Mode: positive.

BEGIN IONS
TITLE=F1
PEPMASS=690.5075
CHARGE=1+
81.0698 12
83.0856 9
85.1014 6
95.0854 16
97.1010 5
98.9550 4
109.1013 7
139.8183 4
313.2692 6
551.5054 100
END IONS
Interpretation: Composition C37H73NO8P+; not identified further. tR 288 s.

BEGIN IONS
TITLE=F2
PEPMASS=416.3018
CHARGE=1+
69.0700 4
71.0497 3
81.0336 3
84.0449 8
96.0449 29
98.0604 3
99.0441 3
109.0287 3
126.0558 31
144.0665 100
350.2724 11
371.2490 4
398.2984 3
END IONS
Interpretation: By mass alone: 96.0449 C5H6NO+, 84.0449 C4H6NO+. Formula: undetermined. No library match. tR 296 s.

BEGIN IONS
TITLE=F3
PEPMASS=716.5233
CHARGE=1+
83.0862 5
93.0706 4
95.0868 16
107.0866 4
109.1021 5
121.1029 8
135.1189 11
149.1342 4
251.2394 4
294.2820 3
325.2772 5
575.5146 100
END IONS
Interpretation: Ion formula probably C39H75NO8P+. tR 308 s.
Peaks: 575.5146: C34H72O4P+ (C5H3NO4 lost); 93.0706: C7H9+; 83.0862: C6H11+

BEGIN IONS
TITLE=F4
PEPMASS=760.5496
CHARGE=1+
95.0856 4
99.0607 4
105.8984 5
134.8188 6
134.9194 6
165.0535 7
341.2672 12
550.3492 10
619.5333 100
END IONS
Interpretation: Ion formula probably C41H79NO9P+. tR 326 s.

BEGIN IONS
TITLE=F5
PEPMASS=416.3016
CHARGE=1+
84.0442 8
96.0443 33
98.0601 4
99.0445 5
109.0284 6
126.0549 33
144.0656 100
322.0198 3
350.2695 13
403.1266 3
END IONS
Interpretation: Ion formula probably C22H42NO6+. tR 330 s.
Peaks: 350.2695: C21H36NO3+ (CH6O3 lost); 144.0656: C6H10NO3+; 126.0549: C6H8NO2+; 109.0284: C6H5O2+; 99.0445: C5H7O2+; 96.0443: C5H6NO+; 84.0442: C4H6NO+

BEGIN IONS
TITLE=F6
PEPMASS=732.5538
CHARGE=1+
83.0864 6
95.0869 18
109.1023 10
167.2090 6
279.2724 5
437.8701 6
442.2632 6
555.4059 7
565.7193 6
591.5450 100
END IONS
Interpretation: Tentatively the lipid PA 37:2 (C40H75O8P, [M+NH4]+). A better scan would help confirm this. tR 380 s.
Peaks: 591.5450: C35H76O4P+ (C5H3NO4 lost); 83.0864: C6H11+

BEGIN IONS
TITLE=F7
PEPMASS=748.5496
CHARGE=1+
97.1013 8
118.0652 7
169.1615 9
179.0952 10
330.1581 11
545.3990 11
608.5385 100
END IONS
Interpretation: By mass alone: 118.0652 C8H8N+, 97.1013 C7H13+. Formula: undetermined. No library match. tR 408 s.

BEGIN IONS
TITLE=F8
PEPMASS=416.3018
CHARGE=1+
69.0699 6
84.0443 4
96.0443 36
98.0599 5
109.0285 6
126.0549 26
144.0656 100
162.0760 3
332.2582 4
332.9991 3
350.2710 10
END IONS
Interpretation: Ion formula probably C22H42NO6+. tR 417 s.
Peaks: 144.0656: C6H10NO3+; 126.0549: C6H8NO2+; 109.0285: C6H5O2+; 98.0599: C5H8NO+; 96.0443: C5H6NO+; 69.0699: C5H9+

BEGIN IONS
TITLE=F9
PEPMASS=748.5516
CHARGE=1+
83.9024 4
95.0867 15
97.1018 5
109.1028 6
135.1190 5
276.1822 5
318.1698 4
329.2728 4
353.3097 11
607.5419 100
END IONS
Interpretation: Ion formula probably C40H79NO9P+. tR 487 s.
Peaks: 607.5419: C35H76O5P+ (C5H3NO4 lost); 318.1698: C18H24NO4+; 97.1018: C7H13+

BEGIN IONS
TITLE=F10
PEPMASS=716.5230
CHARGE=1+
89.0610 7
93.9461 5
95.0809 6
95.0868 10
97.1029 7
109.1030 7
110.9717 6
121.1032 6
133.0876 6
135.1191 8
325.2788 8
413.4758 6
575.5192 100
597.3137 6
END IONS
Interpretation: C39H75NO8P+; most likely C39H74NO8P as [M+H]+. No structure assigned. tR 501 s.

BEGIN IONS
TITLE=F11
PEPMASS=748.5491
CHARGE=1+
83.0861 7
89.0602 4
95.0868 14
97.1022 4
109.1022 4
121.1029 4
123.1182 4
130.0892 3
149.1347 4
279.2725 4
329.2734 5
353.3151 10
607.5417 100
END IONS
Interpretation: Ion formula probably C40H79NO9P+. Another ion of the same compound would help confirm this. tR 509 s.
Peaks: 607.5417: C35H76O5P+ (C5H3NO4 lost); 83.0861: C6H11+

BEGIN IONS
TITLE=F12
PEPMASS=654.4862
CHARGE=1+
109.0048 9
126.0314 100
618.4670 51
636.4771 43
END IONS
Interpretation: C37H69NO6P+; most likely C37H68NO6P as [M+H]+. No structure assigned. tR 517 s.
Peaks: 126.0314: C2H9NO3P+; 109.0048: C2H6O3P+
Chance of each structure for C37H68NO6P [M+H]+: CC(CCC(O)C(O)C(O)COP(=O)(O)CCN)C1CCC2(C)C1CCC1(C)C2CCC2C3(C)CCCC(C)(C)C3CCC21C (in silico), p=0.14; not listed, p=0.86

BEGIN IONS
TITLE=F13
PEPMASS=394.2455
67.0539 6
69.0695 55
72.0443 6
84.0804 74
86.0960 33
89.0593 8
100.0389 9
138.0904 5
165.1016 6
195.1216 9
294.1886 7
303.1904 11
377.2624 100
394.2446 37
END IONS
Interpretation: By mass alone: 100.0389 C4H6NO2+, 89.0593 C4H9O2+, 86.0960 C5H12N+, 84.0804 C5H10N+, 72.0443 C3H6NO+, 69.0695 C5H9+, 67.0539 C5H7+. Often a marker: 86.0960 (leucine or isoleucine immonium), 84.0804 (lysine or pipecolate immonium); isomers are possible. Formula: undetermined. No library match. tR 531 s.

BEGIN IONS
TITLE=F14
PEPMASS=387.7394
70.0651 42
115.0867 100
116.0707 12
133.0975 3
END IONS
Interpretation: By mass alone: 116.0707 C5H10NO2+, 115.0867 C5H11N2O+, 70.0651 C4H8N+. Often a marker: 70.0651 (proline immonium); isomers are possible. Formula: undetermined. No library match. tR 537 s.

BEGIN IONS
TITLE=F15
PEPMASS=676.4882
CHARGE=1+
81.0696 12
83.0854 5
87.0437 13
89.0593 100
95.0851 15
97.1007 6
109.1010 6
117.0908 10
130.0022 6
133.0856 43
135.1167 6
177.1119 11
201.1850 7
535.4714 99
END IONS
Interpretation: Tentatively CCCCCCCCOCCOCCOCCOCCOCCOCCOCCOCCOCCOCCOCCOCCO (C32H66O13, [M+NH4]+). tR 561 s.
Peaks: 201.1850: C12H25O2+; 135.1167: C10H15+; 117.0908: C6H13O2+; 109.1010: C8H13+; 97.1007: C7H13+; 95.0851: C7H11+; 89.0593: C4H9O2+; 87.0437: C4H7O2+; 83.0854: C6H11+; 81.0696: C6H9+
Chance of each structure for C32H66O13 [M+NH4]+: CCCCCCCCOCCOCCOCCOCCOCCOCCOCCOCCOCCOCCOCCOCCO, p=0.52; not listed, p=0.48

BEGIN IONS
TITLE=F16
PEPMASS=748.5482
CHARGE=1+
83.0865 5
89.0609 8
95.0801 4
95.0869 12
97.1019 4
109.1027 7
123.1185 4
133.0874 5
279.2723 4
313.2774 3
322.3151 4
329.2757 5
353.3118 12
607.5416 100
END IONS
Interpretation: Ion formula probably C40H79NO9P+. Another ion of the same compound would help confirm this. tR 574 s.
Peaks: 607.5416: C35H76O5P+ (C5H3NO4 lost)

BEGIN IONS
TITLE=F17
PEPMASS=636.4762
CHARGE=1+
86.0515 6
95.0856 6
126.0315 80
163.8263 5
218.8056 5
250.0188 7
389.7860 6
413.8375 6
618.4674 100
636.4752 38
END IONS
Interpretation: Ion formula probably C37H67NO5P+. Another ion of the same compound would help confirm this. tR 578 s.

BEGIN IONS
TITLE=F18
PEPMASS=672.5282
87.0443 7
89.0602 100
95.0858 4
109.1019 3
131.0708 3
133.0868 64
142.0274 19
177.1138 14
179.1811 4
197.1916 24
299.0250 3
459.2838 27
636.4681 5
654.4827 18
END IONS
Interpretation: By mass alone: 89.0602 C4H9O2+, 87.0443 C4H7O2+. Often a marker: 89.0602 (polyethylene glycol unit); isomers are possible. Formula: undetermined. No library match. tR 580 s.

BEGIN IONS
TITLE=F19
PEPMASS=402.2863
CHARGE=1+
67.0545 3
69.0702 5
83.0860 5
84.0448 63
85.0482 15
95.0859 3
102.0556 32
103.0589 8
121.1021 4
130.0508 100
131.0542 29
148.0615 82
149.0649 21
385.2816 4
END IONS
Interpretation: Ion formula probably C21H40NO6+. Another ion of the same compound would help confirm this. tR 609 s.

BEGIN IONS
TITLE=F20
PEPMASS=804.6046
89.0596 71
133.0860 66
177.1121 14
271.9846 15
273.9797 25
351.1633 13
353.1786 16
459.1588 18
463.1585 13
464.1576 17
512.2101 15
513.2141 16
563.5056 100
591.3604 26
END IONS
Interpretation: By mass alone: 89.0596 C4H9O2+. Often a marker: 89.0596 (polyethylene glycol unit); isomers are possible. Formula: undetermined. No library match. tR 622 s.

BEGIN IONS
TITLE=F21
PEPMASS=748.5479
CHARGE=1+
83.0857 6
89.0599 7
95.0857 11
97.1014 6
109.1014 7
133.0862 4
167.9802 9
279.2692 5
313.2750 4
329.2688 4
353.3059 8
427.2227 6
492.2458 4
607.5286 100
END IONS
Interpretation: Ion formula probably C40H79NO9P+. tR 632 s.
Peaks: 607.5286: C38H71O5+ (C2H8NO4P lost); 353.3059: C22H41O3+; 329.2688: C19H37O4+; 109.1014: C8H13+; 97.1014: C7H13+; 95.0857: C7H11+; 83.0857: C6H11+

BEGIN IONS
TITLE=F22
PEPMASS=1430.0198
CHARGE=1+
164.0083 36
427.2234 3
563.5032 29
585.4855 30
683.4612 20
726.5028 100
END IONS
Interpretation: Ion formula probably C76H148N2NaO16P2+. Much of the strong signal is not assigned to this ion. tR 653 s.

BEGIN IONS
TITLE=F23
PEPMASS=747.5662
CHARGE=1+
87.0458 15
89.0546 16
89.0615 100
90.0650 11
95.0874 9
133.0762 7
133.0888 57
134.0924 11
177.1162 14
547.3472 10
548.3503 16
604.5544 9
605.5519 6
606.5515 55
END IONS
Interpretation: Ion formula probably C37H80NO13+. What was isolated is the M+1 isotope of that ion. tR 655 s.

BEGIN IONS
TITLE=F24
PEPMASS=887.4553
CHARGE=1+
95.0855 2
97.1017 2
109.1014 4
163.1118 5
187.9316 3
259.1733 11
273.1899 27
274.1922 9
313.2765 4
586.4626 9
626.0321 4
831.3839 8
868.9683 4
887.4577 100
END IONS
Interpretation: By mass alone: 163.1118 C11H15O+, 109.1014 C8H13+, 95.0855 C7H11+. Formula: undetermined. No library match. tR 656 s.

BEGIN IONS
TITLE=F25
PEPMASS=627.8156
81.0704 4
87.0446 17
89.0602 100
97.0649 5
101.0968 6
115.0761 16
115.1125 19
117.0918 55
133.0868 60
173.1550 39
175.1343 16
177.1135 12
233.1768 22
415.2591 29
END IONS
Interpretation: By mass alone: 89.0602 C4H9O2+, 87.0446 C4H7O2+. Often a marker: 89.0602 (polyethylene glycol unit); isomers are possible. Formula: undetermined. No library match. tR 669 s.

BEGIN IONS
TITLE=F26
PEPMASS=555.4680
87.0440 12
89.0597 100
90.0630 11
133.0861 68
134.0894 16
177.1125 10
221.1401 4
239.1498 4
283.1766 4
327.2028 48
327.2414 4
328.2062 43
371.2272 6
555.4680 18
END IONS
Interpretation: C29H64NO8+; most likely C29H60O8 as [M+NH4]+. No structure assigned. What was isolated is the M+1 isotope of that ion. tR 670 s.

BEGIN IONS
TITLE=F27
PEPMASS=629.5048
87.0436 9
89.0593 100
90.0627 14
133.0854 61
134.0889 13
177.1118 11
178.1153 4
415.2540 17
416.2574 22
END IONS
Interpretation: By mass alone: 89.0593 C4H9O2+, 87.0436 C4H7O2+. Often a marker: 89.0593 (polyethylene glycol unit); isomers are possible. Formula: undetermined. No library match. tR 673 s.

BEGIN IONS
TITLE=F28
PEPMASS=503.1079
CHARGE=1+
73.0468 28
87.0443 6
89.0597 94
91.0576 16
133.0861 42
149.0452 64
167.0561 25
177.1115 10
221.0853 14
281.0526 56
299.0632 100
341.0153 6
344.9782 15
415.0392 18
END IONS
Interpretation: By mass alone: 167.0561 C6H7N4O2+, 89.0597 C4H9O2+, 87.0443 C4H7O2+. Often a marker: 89.0597 (polyethylene glycol unit); isomers are possible. Formula: undetermined. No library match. tR 675 s.

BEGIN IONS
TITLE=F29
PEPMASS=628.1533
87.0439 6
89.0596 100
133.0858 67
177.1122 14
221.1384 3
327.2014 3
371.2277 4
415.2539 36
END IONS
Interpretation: By mass alone: 89.0596 C4H9O2+, 87.0439 C4H7O2+. Often a marker: 89.0596 (polyethylene glycol unit); isomers are possible. Formula: undetermined. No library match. tR 680 s.

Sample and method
Acquired on: Orbitrap ID-X
Run details: method: Orbitrap ID-X LC-MS/MS; run type: blank
Project: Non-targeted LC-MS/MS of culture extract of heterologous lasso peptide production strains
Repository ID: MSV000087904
